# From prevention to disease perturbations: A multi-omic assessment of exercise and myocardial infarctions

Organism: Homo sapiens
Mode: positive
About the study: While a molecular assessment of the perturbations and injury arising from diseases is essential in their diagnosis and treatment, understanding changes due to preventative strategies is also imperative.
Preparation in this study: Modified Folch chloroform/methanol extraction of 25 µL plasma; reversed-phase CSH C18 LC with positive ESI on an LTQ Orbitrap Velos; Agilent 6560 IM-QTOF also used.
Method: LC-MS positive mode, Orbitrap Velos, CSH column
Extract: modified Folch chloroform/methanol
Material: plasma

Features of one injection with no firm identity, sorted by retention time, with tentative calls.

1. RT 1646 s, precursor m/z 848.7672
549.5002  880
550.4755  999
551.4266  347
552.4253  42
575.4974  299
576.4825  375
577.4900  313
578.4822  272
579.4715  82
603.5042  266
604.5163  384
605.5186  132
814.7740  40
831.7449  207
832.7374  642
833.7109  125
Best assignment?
The ion is C53H102NO6+. Some main peaks are unassigned, so the spectrum may be mixed.

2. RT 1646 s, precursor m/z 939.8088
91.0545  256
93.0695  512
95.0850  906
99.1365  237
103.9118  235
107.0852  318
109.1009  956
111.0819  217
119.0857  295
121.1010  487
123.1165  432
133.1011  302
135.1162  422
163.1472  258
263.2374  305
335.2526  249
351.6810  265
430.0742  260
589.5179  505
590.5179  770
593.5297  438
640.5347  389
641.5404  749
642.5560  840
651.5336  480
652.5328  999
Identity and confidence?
The ion is C59H107N2O6+. Another ion of the same compound would help confirm this. (p = 0.92).
Peak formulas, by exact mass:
- 651.5336 C43H71O4+
- 593.5297 C41H69O2+
- 590.5179 C40H66N2O+•
- 589.5179 C38H69O4+
- 335.2526 C16H35N2O5+
- 263.2374 C18H31O+
- 163.1472 C12H19+
- 135.1162 C10H15+
- 133.1011 C10H13+
- 123.1165 C9H15+
- 121.1010 C9H13+
- 119.0857 C9H11+
- 109.1009 C8H13+
- 107.0852 C8H11+
- 95.0850 C7H11+
- 93.0695 C7H9+
- 91.0545 C7H7+

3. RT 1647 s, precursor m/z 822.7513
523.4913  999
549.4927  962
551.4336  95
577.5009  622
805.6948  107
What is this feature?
Tentative composition C51H100NO6+.

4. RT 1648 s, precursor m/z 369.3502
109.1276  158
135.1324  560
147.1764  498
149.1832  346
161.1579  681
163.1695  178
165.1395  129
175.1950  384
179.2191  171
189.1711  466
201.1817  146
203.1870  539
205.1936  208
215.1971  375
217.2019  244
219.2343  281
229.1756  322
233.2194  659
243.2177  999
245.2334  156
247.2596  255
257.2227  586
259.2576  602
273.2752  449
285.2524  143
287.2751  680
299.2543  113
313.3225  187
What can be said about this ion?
The ion is C27H45+. A better scan would help confirm this. Some main peaks are unassigned, so the spectrum may be mixed.

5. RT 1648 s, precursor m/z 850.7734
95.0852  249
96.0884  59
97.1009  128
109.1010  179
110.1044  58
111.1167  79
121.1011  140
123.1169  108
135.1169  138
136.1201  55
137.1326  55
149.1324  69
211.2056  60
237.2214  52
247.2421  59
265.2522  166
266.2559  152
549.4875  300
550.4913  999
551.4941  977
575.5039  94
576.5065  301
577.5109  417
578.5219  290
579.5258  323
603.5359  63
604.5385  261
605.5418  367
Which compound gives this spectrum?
Tentative composition C53H102NO6+. The selected precursor is its M+2 isotope peak.

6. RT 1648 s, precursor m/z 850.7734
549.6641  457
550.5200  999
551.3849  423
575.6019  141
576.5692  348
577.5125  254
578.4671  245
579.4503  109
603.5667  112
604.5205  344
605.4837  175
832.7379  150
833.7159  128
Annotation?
Tentative composition C53H102NO6+. The selected precursor is its M+2 isotope peak.

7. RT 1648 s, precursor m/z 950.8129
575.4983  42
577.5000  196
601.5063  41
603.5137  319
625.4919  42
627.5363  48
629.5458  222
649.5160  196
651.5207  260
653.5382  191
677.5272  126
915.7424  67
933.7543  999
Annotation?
Tentative composition C61H108NO6+.

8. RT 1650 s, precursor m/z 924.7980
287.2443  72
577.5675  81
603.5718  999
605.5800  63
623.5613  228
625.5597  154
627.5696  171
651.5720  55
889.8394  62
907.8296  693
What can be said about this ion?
Tentative composition C59H106NO6+.
Peak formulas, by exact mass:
- 651.5720 C44H75O3+
- 627.5696 C42H75O3+
- 623.5613 C39H75O5+
- 603.5718 C40H75O3+

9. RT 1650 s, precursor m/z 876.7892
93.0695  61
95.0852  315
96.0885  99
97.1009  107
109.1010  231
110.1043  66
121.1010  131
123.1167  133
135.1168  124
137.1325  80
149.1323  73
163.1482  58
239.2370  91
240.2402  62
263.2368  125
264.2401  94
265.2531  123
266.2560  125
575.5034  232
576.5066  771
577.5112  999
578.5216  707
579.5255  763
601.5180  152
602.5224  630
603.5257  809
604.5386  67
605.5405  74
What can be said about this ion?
The ion is C55H104NO6+. The selected precursor is its M+2 isotope peak.

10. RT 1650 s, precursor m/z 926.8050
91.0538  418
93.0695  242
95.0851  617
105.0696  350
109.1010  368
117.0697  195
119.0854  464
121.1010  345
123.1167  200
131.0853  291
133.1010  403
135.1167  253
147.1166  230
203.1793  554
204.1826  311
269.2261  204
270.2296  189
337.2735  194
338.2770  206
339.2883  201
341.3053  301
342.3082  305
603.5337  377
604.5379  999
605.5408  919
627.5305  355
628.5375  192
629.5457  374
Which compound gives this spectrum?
Tentative composition C59H106NO6+. The selected precursor is its M+2 isotope peak. (p = 0.88)

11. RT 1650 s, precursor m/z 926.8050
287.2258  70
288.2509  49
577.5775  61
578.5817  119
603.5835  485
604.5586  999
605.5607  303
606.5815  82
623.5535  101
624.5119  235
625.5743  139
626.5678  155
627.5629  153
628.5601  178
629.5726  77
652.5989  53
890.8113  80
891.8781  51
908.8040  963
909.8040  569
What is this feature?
The ion is C59H106NO6+. The selected precursor is its M+2 isotope peak.

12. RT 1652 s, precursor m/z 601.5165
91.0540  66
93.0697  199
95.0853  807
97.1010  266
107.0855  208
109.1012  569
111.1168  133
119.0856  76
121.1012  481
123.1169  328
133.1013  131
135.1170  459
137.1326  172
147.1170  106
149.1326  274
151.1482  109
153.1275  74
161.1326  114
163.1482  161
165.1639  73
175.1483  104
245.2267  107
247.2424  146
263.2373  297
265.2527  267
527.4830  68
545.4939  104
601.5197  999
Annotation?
Tentative composition C39H69O4+. (p = 0.85).
Peak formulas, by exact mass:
- 601.5197 C39H69O4+ (precursor)
- 545.4939 C36H65O3+ (C3H4O lost)
- 527.4830 C36H63O2+ (C3H6O2 lost)
- 265.2527 C18H33O+
- 263.2373 C18H31O+
- 247.2424 C18H31+
- 245.2267 C18H29+
- 175.1483 C13H19+
- 165.1639 C12H21+
- 163.1482 C12H19+
- 161.1326 C12H17+
- 153.1275 C10H17O+
- 151.1482 C11H19+
- 149.1326 C11H17+
- 147.1170 C11H15+
- 137.1326 C10H17+
- 135.1170 C10H15+
- 133.1013 C10H13+
- 123.1169 C9H15+
- 121.1012 C9H13+
- 119.0856 C9H11+
- 111.1168 C8H15+
- 109.1012 C8H13+
- 107.0855 C8H11+
- 97.1010 C7H13+
- 95.0853 C7H11+
- 93.0697 C7H9+
- 91.0540 C7H7+

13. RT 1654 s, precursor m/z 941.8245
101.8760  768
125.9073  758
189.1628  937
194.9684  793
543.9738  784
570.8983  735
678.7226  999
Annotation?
Tentative composition C59H109N2O6+. Another ion of the same compound would help confirm this.

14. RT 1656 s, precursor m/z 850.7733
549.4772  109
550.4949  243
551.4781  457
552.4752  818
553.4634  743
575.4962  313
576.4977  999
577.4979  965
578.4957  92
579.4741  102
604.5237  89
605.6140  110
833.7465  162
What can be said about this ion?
Tentative composition C53H102NO6+. The selected precursor is its M+2 isotope peak.

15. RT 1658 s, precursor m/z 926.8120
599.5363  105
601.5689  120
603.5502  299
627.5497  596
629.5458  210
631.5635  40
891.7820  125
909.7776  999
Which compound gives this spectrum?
The ion is C59H108NO6+. A better scan would help confirm this.

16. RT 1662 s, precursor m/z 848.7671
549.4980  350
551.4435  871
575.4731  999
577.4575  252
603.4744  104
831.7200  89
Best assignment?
Tentative composition C53H102NO6+. A better scan would help confirm this. Some main peaks are unassigned, so the spectrum may be mixed.

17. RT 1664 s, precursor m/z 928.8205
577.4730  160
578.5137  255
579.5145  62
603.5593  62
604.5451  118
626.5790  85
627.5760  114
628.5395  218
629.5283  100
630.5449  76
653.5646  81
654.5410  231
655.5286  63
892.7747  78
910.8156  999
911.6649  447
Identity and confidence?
Tentative composition C59H108NO6+. The selected precursor is its M+2 isotope peak.

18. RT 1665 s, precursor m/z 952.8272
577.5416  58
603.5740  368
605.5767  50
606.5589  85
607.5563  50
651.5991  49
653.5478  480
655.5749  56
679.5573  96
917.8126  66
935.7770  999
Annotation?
Tentative composition C61H110NO6+. Some main peaks are unassigned, so the spectrum may be mixed.

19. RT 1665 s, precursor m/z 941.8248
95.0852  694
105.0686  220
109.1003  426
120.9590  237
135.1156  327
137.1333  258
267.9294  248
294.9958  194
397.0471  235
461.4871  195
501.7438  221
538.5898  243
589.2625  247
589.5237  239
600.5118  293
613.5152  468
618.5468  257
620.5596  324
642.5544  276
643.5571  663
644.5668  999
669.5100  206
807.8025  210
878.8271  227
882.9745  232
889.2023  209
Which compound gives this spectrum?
Tentative composition C59H109N2O6+. Another ion of the same compound would help confirm this. (p = 0.86).
Peak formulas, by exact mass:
- 620.5596 C39H74NO4+
- 618.5468 C39H72NO4+
- 613.5152 C35H69N2O6+
- 600.5118 C39H68O4+•
- 538.5898 C36H76NO+
- 109.1003 C8H13+
- 95.0852 C7H11+
